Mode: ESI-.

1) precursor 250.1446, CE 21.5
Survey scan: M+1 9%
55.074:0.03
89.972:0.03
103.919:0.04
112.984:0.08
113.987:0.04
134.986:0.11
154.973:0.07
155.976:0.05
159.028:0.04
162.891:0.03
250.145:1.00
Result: Likely inorganic or metal-containing ion. A better scan would help confirm this. Elutes at 1571 s.

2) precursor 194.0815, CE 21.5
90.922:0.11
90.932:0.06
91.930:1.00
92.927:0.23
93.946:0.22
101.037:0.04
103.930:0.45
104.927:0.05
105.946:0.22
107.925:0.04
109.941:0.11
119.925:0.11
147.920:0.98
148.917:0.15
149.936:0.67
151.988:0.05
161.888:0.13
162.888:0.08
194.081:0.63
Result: Likely inorganic or metal-containing ion. The spectrum may be mixed. Elutes at 1570 s.

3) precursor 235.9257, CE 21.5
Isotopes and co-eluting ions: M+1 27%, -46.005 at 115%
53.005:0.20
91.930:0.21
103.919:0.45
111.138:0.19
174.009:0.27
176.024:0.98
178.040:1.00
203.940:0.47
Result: Likely inorganic or metal-containing ion. A better scan would help confirm this. Elutes at 1574 s.

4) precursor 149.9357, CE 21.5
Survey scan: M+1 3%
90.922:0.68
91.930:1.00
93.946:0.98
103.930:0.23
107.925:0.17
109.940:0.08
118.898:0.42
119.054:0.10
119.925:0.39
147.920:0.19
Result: Likely inorganic or metal-containing ion. Elutes at 1572 s.

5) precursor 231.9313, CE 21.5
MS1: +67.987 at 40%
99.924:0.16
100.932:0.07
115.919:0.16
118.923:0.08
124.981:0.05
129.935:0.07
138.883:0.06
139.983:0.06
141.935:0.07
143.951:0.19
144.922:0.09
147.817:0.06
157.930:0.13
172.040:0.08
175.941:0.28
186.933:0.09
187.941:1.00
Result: Likely inorganic or metal-containing ion. Elutes at 1573 s.

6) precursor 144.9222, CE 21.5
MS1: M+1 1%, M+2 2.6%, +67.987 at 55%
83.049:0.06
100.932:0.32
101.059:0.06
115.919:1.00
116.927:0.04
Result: Likely inorganic or metal-containing ion. Elutes at 1573 s.

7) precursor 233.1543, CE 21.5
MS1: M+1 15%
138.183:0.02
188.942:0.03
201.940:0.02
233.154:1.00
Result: Likely inorganic or metal-containing ion. A better scan would help confirm this. Elutes at 1573 s.

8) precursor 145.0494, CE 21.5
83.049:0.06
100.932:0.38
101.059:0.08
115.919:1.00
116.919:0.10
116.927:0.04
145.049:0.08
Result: Likely inorganic or metal-containing ion. The spectrum may be mixed. Elutes at 1572 s.

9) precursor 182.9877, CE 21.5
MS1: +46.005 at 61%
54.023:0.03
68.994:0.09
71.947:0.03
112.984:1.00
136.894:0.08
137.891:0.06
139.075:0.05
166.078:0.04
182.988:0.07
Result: Likely inorganic or metal-containing ion. A better scan would help confirm this. Elutes at 1572 s.

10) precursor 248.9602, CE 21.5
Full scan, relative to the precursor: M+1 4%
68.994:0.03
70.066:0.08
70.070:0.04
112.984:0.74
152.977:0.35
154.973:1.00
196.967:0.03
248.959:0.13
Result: Likely inorganic or metal-containing ion. Elutes at 1573 s.

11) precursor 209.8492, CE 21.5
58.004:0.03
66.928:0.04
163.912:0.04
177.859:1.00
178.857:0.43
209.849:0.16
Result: Likely inorganic or metal-containing ion. A better scan would help confirm this. Elutes at 1573 s.

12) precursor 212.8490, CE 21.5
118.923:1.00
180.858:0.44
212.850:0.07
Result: Likely inorganic or metal-containing ion. The spectrum may be mixed. Elutes at 1571 s.

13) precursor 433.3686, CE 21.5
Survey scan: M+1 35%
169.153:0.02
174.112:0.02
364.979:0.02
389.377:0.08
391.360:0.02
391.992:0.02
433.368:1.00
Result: Ion formula probably C28H49O3-. Elutes at 1572 s.

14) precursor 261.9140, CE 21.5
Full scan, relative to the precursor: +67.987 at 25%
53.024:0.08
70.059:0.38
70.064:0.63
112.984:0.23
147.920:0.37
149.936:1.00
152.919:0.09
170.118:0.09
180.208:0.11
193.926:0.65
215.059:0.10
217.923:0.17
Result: Likely inorganic or metal-containing ion. Elutes at 1571 s.

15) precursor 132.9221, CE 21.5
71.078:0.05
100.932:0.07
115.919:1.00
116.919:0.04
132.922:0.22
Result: Likely inorganic or metal-containing ion. A better scan would help confirm this. Elutes at 1571 s.

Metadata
Sample origin: Solanum lycopersicum
Instrument: Thermo Q Exactive Plus Orbitrap
Preparation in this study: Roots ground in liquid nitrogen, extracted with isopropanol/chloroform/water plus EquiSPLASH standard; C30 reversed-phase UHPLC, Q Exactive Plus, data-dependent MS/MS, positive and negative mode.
Sample: strain: Moneymaker; treatment: hypoxia (48 h waterlogging); method: C30 reversed phase, negative mode; extract: isopropanol/chloroform/methanol lipid extraction; material: roots
Study: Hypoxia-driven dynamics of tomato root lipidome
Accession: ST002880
